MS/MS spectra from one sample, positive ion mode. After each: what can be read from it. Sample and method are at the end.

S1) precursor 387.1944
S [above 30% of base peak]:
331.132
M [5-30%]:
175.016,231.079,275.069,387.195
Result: Neutral losses: C4H8 to 331.132. Formula candidates: C19H32O6P+ 0.17. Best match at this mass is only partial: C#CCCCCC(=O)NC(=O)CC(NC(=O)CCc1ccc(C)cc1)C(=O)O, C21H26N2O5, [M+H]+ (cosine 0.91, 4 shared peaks). Elutes at 4.7 min.

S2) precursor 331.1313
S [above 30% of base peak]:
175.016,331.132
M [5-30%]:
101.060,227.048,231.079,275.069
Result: Tentative composition C15H24O6P+. Elutes at 4.5 min.
Possible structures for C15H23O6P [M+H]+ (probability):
- CCCCOP(=O)(OCC1(CO)COC1)Oc1ccccc1 (in silico) 15%
- other 85%
Assigned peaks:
- 101.060 C5H9O2+
- 175.016 C6H8O4P+
- 227.048 C10H12O4P+
- 231.079 C10H16O4P+
- 275.069 C11H16O6P+ (C4H8 lost)
- 331.132 C15H24O6P+ (precursor)

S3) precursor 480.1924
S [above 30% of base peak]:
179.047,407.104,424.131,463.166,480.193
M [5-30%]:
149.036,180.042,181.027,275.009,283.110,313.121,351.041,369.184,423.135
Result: Neutral losses: NH3 to 463.166, C4H8 to 424.131. Formula candidates: C29H26N3O4+ 0.60; C24H31N3NaO4S+ 0.16. Assuming C29H26N3O4+: peaks explained: 463.166 C29H23N2O4+, 424.131 C25H18N3O4+, 423.135 C26H19N2O4+, 407.104 C25H15N2O4+, 369.184 C26H25O2+, 313.121 C17H17N2O4+, 283.110 C16H15N2O3+, 180.042 C7H6N3O3+. Elutes at 4.3 min.

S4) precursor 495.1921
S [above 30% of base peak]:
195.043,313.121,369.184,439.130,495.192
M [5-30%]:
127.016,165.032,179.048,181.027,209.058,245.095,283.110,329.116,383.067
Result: Neutral losses: C4H8 to 439.130. Formula candidates: C21H37O9P2+ 0.18. Elutes at 4.3 min.

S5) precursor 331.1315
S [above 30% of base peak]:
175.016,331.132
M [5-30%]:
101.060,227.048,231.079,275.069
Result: Tentative composition C15H24O6P+. Elutes at 4.6 min.
Possible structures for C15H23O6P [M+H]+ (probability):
- CCCCOP(=O)(OCC1(CO)COC1)Oc1ccccc1 (in silico) 15%
- other 85%
Assigned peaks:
- 101.060 C5H9O2+
- 175.016 C6H8O4P+
- 227.048 C10H12O4P+
- 231.079 C10H16O4P+
- 275.069 C11H16O6P+ (C4H8 lost)
- 331.132 C15H24O6P+ (precursor)

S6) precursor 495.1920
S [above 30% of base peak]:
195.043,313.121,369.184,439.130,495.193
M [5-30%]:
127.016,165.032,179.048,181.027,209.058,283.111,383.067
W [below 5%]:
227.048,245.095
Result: Neutral losses: C4H8 to 439.130. Formula candidates: C21H37O9P2+ 0.19. Elutes at 4.5 min.

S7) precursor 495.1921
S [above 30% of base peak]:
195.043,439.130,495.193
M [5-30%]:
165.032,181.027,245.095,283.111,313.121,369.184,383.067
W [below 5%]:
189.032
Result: Neutral losses: C4H8 to 439.130. Formula candidates: C21H37O9P2+ 0.21. Elutes at 4.6 min.

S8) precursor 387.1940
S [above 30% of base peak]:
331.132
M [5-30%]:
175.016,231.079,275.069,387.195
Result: Neutral losses: C4H8 to 331.132. Formula candidates: C19H32O6P+ 0.31. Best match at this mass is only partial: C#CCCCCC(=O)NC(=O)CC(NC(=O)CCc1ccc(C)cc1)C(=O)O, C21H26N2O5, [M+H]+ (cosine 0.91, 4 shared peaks). Elutes at 4.4 min.

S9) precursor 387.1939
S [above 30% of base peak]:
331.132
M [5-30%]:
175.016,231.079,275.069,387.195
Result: Neutral losses: C4H8 to 331.132. Formula candidates: C19H32O6P+ 0.31. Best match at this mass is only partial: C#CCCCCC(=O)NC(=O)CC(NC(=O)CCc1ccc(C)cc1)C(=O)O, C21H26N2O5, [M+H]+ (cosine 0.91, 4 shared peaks). Elutes at 4.6 min.

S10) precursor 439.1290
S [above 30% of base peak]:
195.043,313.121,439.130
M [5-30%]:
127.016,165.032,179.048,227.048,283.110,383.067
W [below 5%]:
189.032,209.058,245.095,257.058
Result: Formula candidates: C24H24O6P+ 0.16. Elutes at 4.5 min.

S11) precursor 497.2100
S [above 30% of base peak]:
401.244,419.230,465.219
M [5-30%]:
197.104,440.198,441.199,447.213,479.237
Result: Formula candidates: C27H33N2O5S+ 0.10. Elutes at 4.3 min.

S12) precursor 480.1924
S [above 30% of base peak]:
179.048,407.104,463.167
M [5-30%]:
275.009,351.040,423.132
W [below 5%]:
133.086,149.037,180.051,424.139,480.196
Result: Neutral losses: NH3 to 463.167. Formula candidates: C20H36NO8P2+ 0.14. Elutes at 4.5 min.

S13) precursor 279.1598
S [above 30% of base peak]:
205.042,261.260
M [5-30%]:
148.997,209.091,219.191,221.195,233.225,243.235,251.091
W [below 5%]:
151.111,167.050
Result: The ion is C16H23O4+. This scan alone may not settle the call. Much of the strong signal is not assigned to this ion. Elutes at 4.7 min.

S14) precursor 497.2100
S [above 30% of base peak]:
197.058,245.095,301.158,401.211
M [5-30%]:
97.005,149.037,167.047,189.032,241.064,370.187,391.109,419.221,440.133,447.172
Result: Tentative composition C21H39O9P2+. Elutes at 4.3 min.
Assigned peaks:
- 97.005 CH6O3P+
- 149.037 C5H10O3P+
- 167.047 C5H12O4P+
- 189.032 C7H10O4P+
- 197.058 C6H14O5P+
- 241.064 C11H14O4P+
- 245.095 C11H18O4P+
- 301.158 C15H26O4P+
- 401.211 C20H34O6P+ (CH5O3P lost)
- 447.172 C20H33O7P2+ (CH6O2 lost)

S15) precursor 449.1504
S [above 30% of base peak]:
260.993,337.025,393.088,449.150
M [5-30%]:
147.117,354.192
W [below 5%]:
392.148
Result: Neutral losses: C4H8 to 393.088. By mass alone: 147.117 C11H15+. Elutes at 4.8 min.

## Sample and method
Acquired on: LTQ Velos ETD
Method: LC-MS/MS lipidomics, positive mode
Run type: pooled QC
Project: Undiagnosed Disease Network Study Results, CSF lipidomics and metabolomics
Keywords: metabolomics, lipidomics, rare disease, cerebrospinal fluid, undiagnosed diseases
